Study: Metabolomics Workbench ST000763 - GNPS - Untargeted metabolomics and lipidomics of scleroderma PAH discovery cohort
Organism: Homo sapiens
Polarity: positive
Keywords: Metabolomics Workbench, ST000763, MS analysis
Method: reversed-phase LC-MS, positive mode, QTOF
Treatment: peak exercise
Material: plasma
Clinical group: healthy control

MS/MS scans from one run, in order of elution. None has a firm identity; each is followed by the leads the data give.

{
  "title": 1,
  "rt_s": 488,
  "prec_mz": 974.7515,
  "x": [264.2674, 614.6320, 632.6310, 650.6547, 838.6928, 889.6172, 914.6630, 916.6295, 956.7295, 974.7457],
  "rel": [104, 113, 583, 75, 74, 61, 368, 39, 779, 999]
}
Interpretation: Composition C54H104NO13+; not identified further. This scan alone may not settle the call.

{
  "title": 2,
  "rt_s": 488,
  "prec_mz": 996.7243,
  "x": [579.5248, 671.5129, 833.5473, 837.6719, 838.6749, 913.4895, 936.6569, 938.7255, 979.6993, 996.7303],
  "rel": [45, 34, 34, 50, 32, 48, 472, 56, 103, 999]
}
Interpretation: A weak lead: Hex2Cer 42:1;O2, C54H103NO13, [M+Na]+. Another ion of the same compound would help confirm this. Estimated probability 0.69.
Peak assignments: m/z 671.5129 C38H71O9+ | m/z 837.6719 C46H93O12+ (C8H10NNaO lost) | m/z 996.7303 C54H103NNaO13+ precursor

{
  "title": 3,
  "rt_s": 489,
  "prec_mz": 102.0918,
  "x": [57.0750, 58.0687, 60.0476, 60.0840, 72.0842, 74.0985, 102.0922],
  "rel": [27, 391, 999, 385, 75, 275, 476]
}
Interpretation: Best ion formula, uncertain: C5H12NO+.

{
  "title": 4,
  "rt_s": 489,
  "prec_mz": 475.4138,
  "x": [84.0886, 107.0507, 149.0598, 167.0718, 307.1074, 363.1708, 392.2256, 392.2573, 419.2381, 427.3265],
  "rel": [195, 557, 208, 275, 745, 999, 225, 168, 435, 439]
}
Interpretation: Composition C31H55O3+; not identified further. This scan alone may not settle the call.

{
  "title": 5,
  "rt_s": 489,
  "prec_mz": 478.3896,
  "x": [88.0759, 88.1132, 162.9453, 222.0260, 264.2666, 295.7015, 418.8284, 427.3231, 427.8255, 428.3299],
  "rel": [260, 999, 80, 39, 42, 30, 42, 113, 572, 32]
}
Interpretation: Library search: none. No formula scored well. By mass alone: 88.1132 C5H14N+, 88.0759 C4H10NO+.

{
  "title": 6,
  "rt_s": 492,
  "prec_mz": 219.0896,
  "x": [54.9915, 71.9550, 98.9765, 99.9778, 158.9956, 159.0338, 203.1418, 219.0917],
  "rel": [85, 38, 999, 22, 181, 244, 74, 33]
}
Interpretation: Likely metal adduct ion. Estimated probability 0.71.

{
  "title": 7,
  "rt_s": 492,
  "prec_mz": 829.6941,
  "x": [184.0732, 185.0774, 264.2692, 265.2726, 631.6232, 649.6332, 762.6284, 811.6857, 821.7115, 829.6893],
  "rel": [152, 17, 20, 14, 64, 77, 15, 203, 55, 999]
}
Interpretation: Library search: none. No formula scored well. Precursor loses H2O to 811.6857, C6H12O6 to 649.6332.

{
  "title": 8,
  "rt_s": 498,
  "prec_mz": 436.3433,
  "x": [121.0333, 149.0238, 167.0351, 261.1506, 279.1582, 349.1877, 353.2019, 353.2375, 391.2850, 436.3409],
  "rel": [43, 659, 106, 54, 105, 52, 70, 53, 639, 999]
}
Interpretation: Ion C26H46NO4+, likely [M+NH4]+ of C26H42O4; structure open. This scan alone may not settle the call. Estimated probability 0.77.
Peak assignments: m/z 149.0238 C8H5O3+ | m/z 167.0351 C8H7O4+ | m/z 279.1582 C16H23O4+ (C10H23N lost) | m/z 391.2850 C24H39O4+ (C2H7N lost) | m/z 436.3409 C26H46NO4+ precursor

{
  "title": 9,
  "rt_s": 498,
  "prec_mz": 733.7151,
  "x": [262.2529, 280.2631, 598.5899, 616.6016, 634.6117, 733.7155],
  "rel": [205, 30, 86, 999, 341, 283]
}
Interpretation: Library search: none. Candidate ion formulas, none certain: C47H93N2O3+ (89% of fragment height).

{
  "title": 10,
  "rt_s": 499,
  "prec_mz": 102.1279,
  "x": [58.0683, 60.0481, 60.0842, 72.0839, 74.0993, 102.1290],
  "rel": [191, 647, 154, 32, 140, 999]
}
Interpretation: Best ion formula, uncertain: C6H16N+.

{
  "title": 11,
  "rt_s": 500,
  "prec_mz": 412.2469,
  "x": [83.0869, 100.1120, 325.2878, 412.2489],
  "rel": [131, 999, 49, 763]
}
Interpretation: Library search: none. Candidate ion formulas, none certain: C25H34NO4+ (56% of fragment height); C18H39NO7P+ (62% of fragment height). By mass alone: 100.1120 C6H14N+.

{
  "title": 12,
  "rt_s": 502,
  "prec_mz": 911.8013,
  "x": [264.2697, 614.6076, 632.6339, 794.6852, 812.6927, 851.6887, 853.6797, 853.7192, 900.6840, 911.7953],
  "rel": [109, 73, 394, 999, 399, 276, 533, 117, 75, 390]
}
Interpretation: Probably HexCer 48:2;O2, C54H103NO8, as [M+NH4]+. Estimated probability 0.83.
Peak assignments: m/z 264.2697 C18H34N+ | m/z 614.6076 C38H80NO4+ | m/z 632.6339 C42H82NO2+ | m/z 794.6852 C48H92NO7+ (C6H15NO lost) | m/z 812.6927 C48H94NO8+ (C6H13N lost) | m/z 853.7192 C50H97N2O8+ (C4H10 lost) | m/z 911.7953 C54H107N2O8+ precursor

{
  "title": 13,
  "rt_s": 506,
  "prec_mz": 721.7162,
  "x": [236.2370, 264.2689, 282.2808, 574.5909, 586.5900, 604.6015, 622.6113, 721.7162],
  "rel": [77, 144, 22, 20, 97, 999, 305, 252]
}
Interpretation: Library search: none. Candidate ion formulas, none certain: C46H93N2O3+ (87% of fragment height).

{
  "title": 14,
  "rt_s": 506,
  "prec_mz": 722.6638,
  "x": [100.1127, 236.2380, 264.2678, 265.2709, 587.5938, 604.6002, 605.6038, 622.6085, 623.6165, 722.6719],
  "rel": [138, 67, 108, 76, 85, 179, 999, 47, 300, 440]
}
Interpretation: Best ion formula, uncertain: C45H88NO5+. Estimated probability 0.57.
Peak assignments: m/z 100.1127 C6H14N+ | m/z 236.2380 C16H30N+ | m/z 264.2678 C18H34N+ | m/z 604.6002 C40H78NO2+ (C5H10O3 lost) | m/z 605.6038 C44H77+ (CH11NO5 lost) | m/z 623.6165 C44H79O+ (CH9NO4 lost) | m/z 722.6719 C45H88NO5+ precursor

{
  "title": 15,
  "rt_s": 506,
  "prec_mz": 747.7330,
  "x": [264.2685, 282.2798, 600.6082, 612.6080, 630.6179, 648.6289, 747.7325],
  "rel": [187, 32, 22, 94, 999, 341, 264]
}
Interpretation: A weak lead: Cer 48:3;O2, C48H91NO3, [M+NH4]+. Estimated probability 0.64.
Peak assignments: m/z 264.2685 C18H34N+ | m/z 630.6179 C42H80NO2+ (C6H15NO lost) | m/z 648.6289 C42H82NO3+ (C6H13N lost) | m/z 747.7325 C48H95N2O3+ precursor

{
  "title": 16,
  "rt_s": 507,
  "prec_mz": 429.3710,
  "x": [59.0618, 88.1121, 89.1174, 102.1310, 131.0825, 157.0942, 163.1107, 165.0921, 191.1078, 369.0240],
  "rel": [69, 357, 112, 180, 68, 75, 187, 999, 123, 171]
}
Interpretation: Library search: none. Candidate ion formulas, none certain: C24H49N2O4+ (49% of fragment height). By mass alone: 165.0921 C10H13O2+, 88.1121 C5H14N+.

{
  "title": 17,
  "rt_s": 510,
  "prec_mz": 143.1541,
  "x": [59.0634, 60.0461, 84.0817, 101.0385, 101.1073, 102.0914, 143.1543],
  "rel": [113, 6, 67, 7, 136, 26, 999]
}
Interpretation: Ion C8H19N2+, likely [M+H]+ of C8H18N2; structure open. Class: Organonitrogen compounds. Estimated probability 0.87.
Chance of each structure for C8H18N2 [M+H]+: N,N'-di(propan-2-yl)ethene-1,2-diamine, CC(C)NC=CNC(C)C, p=6% | N,N'-di(propan-2-yl)ethanimidamide, CC(=NC(C)C)NC(C)C, p=6% | none of these, p=88%
Peak assignments: m/z 84.0817 C5H10N+ (C3H9N lost) | m/z 101.1073 C5H13N2+ (C3H6 lost) | m/z 143.1543 C8H19N2+ precursor

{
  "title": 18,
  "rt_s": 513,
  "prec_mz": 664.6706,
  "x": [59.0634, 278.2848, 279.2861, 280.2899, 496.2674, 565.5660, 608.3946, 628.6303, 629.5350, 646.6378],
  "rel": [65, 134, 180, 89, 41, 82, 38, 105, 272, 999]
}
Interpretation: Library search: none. Candidate ion formulas, none certain: C47H86N+ (31% of fragment height).

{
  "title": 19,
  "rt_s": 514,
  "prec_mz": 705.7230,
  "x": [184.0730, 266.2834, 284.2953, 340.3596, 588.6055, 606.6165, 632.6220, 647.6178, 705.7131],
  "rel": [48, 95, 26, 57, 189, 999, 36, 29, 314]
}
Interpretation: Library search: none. Candidate ion formulas, none certain: C46H93N2O2+ (73% of fragment height). Top candidate: [M+H]+ of C46H92N2O2. Assuming C46H93N2O2+: assigned ions: 606.6165 C40H80NO2+, 588.6055 C40H78NO+, 340.3596 C22H46NO+, 266.2834 C18H36N+.

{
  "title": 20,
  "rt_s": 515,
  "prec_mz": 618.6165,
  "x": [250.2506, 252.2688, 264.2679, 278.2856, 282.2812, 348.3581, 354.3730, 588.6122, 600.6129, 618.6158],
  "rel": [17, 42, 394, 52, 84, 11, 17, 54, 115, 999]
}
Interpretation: Composition C41H80NO2+; not identified further. This scan alone may not settle the call. Estimated probability 0.98.
Peak assignments: m/z 252.2688 C17H34N+ | m/z 264.2679 C18H34N+ | m/z 278.2856 C19H36N+ | m/z 354.3730 C23H48NO+ | m/z 618.6158 C41H80NO2+ precursor

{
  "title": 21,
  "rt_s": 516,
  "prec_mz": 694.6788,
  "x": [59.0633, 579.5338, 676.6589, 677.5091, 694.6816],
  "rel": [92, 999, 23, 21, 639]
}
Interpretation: Likely inorganic or metal-containing ion. Estimated probability 0.80.

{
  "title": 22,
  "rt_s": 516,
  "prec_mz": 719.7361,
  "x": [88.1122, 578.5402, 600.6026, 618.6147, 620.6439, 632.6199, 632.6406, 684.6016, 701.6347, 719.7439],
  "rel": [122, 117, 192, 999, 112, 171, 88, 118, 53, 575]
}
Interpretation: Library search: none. Candidate ion formulas, none certain: C47H95N2O2+ (44% of fragment height). By mass alone: 88.1122 C5H14N+.

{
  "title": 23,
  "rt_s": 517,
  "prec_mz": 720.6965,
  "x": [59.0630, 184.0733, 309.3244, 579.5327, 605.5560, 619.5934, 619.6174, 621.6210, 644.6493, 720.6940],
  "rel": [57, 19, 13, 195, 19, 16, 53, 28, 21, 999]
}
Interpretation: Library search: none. Candidate ion formulas, none certain: C45H90N3O3+ (59% of fragment height).

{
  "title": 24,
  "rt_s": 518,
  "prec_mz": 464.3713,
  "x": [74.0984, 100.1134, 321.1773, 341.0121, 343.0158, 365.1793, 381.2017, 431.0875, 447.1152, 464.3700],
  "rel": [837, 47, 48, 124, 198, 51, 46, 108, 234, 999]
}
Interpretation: Best ion formula, uncertain: C28H50NO4+. This scan alone may not settle the call.

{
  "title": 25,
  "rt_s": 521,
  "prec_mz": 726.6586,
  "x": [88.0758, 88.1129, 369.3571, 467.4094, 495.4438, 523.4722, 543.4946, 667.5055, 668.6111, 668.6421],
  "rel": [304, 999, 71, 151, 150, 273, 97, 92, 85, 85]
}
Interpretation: Best ion formula, uncertain: C44H88NO6+. Class: Glycerolipids. Estimated probability 0.80.
Peak assignments: m/z 467.4094 C29H55O4+ | m/z 495.4438 C31H59O4+ | m/z 523.4722 C33H63O4+

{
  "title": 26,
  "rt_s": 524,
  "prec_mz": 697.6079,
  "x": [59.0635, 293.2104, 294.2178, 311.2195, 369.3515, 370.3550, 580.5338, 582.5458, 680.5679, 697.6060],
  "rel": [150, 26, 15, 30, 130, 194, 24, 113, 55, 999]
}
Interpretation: Likely inorganic or metal-containing ion. This scan alone may not settle the call. Estimated probability 0.78.

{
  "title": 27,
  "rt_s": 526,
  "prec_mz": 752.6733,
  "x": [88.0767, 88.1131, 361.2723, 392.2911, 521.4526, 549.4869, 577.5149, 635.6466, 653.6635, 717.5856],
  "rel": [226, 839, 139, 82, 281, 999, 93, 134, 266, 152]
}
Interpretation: Best ion formula, uncertain: C46H90NO6+. Estimated probability 0.60.
Peak assignments: m/z 361.2723 C23H37O3+ | m/z 549.4869 C35H65O4+

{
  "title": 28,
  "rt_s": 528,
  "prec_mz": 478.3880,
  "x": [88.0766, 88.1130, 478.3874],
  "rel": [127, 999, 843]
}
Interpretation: Best ion formula, uncertain: C29H52NO4+. Estimated probability 0.74.
Peak assignments: m/z 88.0766 C4H10NO+ | m/z 88.1130 C5H14N+ | m/z 478.3874 C29H52NO4+ precursor

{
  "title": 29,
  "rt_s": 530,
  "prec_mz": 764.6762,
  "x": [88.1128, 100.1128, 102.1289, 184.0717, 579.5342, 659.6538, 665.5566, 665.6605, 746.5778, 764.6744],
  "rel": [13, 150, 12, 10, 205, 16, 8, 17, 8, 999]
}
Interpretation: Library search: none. No formula scored well. By mass alone: 100.1128 C6H14N+, 88.1128 C5H14N+.

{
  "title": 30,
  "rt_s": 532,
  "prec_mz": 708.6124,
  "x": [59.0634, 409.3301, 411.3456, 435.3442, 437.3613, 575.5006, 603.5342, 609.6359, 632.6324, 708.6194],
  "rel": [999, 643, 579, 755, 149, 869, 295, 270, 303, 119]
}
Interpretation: Composition C43H82NO6+; not identified further. Class: Glycerolipids. Estimated probability 0.97.
Peak assignments: m/z 409.3301 C25H45O4+ | m/z 411.3456 C25H47O4+ | m/z 435.3442 C27H47O4+ | m/z 437.3613 C27H49O4+ | m/z 575.5006 C37H67O4+ (C6H15NO2 lost) | m/z 603.5342 C39H71O4+ (C4H11NO2 lost) | m/z 708.6194 C43H82NO6+ precursor
